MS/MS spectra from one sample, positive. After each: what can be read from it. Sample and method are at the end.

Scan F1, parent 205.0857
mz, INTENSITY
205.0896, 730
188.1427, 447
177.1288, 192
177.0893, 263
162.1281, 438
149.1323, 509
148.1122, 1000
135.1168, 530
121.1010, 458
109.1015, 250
Ion formula probably C12H13O3+. The call may need more than this one scan. tR 46.7 min.

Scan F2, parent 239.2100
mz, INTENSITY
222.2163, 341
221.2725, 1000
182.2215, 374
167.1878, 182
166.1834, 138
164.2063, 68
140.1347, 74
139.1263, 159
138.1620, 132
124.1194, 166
The ion is C14H27N2O+. A better scan would help confirm this. Much of the strong signal is not assigned to this ion. tR 45.7 min.

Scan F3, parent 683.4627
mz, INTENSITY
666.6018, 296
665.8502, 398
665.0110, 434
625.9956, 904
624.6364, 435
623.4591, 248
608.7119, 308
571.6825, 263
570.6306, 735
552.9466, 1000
The ion is C40H63N2O7+. Another ion of the same compound would help confirm this. Much of the strong signal is not assigned to this ion. tR 45.3 min.

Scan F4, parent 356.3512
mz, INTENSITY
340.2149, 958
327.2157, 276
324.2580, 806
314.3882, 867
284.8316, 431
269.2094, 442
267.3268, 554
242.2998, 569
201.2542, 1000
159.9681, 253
Ion formula probably C22H46NO2+. Much of the strong signal is not assigned to this ion. tR 46.3 min.

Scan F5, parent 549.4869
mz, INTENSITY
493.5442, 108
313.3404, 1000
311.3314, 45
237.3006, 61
The ion is C35H65O4+. A better scan would help confirm this. Much of the strong signal is not assigned to this ion. tR 46.3 min.

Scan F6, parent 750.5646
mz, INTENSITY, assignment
732.8009, 90, 
691.6212, 284, 
609.7226, 71, 
567.6860, 57, 
390.3934, 155, 
361.4270, 46, 
184.0980, 1000, C9H14NO3+
Likely the lipid PS O-34:0 (C40H80NO9P, [M+H]+). A better scan would help confirm this. tR 46.5 min.

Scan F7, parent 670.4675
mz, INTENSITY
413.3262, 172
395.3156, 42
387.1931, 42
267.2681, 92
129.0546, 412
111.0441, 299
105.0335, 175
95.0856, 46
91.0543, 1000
Small ions: 91.0543 C7H7+. Ranked ion formulas (unconfirmed): C40H64NO7+, score 0.45. tR 45.4 min.

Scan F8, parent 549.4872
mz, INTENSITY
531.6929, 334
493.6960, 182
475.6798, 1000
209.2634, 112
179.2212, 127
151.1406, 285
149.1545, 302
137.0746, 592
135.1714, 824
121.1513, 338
The ion is C35H65O4+. A better scan would help confirm this. tR 45.3 min.

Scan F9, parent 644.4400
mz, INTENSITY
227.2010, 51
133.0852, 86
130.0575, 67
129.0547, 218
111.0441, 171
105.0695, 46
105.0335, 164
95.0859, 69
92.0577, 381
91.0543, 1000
Small ions: 95.0859 C7H11+, 91.0543 C7H7+. tR 45.5 min.

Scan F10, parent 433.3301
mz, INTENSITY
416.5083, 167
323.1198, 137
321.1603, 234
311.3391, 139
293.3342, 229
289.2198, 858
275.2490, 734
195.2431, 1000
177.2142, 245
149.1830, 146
Ion formula probably C27H45O4+. A better scan would help confirm this. Much of the strong signal is not assigned to this ion. tR 45.0 min.

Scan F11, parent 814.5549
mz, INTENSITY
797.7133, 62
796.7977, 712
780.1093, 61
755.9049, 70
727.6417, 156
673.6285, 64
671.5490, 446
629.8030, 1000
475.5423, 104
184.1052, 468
Ion formula probably C42H82NNaO10P+. Much of the strong signal is not assigned to this ion. tR 46.1 min.

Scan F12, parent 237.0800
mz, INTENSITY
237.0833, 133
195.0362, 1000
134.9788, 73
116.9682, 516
Likely calcium adduct ion: CaC8H21O3S+. tR 45.8 min.

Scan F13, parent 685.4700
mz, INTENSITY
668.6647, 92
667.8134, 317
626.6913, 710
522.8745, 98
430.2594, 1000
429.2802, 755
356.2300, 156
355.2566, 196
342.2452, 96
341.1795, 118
Reads as siloxane background ion. A better scan would help confirm this. tR 45.4 min.

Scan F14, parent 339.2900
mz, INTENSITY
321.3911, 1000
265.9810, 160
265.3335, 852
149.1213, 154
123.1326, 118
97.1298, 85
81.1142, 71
Ion formula probably C21H39O3+. A better scan would help confirm this. Much of the strong signal is not assigned to this ion. tR 46.0 min.

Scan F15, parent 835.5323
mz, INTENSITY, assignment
818.8043, 52, 
817.7729, 579, 
776.9619, 150, 
750.8386, 193, 
748.8621, 71, 
575.6837, 202, 
497.3943, 1000, C31H54NaO3+
480.1270, 59, 
479.3537, 812, C32H47O3+
475.4269, 465, 
Ion formula probably C48H76NaO10+. A better scan would help confirm this. tR 46.7 min.

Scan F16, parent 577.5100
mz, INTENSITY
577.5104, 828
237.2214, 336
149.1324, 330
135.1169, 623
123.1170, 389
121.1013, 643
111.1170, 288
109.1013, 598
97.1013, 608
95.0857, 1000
Small ions: 149.1324 C11H17+, 135.1169 C10H15+, 123.1170 C9H15+, 121.1013 C9H13+, 111.1170 C8H15+, 109.1013 C8H13+, 97.1013 C7H13+, 95.0857 C7H11+. Ranked ion formulas (unconfirmed): C37H70O2P+, score 0.81. tR 45.8 min.

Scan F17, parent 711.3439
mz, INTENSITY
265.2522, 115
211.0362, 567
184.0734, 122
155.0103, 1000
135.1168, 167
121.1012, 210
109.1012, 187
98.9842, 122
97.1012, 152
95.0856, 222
Small ions: 135.1168 C10H15+, 121.1012 C9H13+, 109.1012 C8H13+, 97.1012 C7H13+, 95.0856 C7H11+. tR 45.5 min.

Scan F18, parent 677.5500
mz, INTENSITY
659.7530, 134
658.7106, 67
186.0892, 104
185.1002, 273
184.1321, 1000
Ion formula probably C45H73O4+. A better scan would help confirm this. Much of the strong signal is not assigned to this ion. tR 45.9 min.

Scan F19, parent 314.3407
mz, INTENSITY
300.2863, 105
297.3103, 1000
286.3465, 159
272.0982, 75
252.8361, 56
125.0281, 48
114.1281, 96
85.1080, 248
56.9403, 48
Ion formula probably C20H44NO+. tR 45.7 min.

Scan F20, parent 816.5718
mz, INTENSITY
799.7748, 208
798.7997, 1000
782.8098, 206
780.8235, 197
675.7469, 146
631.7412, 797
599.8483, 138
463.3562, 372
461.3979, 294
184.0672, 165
Ion formula probably C44H83NO10P+. A better scan would help confirm this. Much of the strong signal is not assigned to this ion. tR 45.9 min.

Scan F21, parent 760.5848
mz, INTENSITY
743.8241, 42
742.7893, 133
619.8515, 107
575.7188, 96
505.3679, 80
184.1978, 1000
The ion is C42H83NO8P+. Much of the strong signal is not assigned to this ion. tR 45.2 min.

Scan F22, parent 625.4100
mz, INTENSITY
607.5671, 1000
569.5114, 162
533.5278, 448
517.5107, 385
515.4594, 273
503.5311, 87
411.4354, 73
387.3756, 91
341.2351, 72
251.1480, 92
Ion formula probably C38H57O7+. Another ion of the same compound would help confirm this. Much of the strong signal is not assigned to this ion. tR 45.4 min.

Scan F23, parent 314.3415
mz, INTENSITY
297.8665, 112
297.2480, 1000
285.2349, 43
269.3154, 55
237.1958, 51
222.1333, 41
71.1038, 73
Ion formula probably C20H44NO+. A better scan would help confirm this. Much of the strong signal is not assigned to this ion. tR 46.7 min.

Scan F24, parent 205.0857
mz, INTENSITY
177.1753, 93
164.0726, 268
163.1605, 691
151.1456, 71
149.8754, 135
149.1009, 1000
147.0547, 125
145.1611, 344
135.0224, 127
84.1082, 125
Ion formula probably C12H13O3+. A better scan would help confirm this. Much of the strong signal is not assigned to this ion. tR 45.6 min.

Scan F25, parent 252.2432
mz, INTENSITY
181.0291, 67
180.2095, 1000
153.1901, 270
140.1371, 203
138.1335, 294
The ion is C15H30N3+. A better scan would help confirm this. Much of the strong signal is not assigned to this ion. tR 45.6 min.

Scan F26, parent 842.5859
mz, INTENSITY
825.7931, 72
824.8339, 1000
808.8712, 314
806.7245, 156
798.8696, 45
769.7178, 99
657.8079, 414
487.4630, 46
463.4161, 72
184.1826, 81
Ion formula probably C46H85NO10P+. A better scan would help confirm this. Much of the strong signal is not assigned to this ion. tR 45.7 min.

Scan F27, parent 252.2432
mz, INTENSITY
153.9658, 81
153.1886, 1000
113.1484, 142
The ion is C15H30N3+. A better scan would help confirm this. Much of the strong signal is not assigned to this ion. tR 46.7 min.

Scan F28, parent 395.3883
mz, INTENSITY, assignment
395.3905, 1000, C26H51O2+ precursor
376.3766, 628, 
151.1480, 341, C11H19+
149.1325, 544, C11H17+
125.0962, 301, C8H13O+
123.1170, 480, C9H15+
111.1170, 445, C8H15+
109.1013, 931, C8H13+
97.1013, 524, C7H13+
95.0857, 323, C7H11+
Ion C26H51O2+, likely [M+H]+ of C26H50O2; structure open. tR 45.3 min.

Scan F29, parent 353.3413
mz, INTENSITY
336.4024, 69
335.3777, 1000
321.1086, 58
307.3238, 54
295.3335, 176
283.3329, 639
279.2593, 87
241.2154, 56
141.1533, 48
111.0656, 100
The ion is C23H45O2+. A better scan would help confirm this. Much of the strong signal is not assigned to this ion. tR 45.4 min.

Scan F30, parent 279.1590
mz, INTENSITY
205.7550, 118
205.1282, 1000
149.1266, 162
Ion formula probably C16H23O4+. Much of the strong signal is not assigned to this ion. tR 46.7 min.

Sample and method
Organism: Homo sapiens
MS platform: LTQ Orbitrap Velos
Preparation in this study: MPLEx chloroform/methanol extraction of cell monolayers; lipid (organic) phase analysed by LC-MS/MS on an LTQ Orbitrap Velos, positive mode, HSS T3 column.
Run details: treatment: icMERS-CoV infection; time: 36 h; method: lipidomics LC-MS/MS positive mode, HSS T3 column, LTQ Orbitrap Velos; material: primary human airway epithelial cells
Data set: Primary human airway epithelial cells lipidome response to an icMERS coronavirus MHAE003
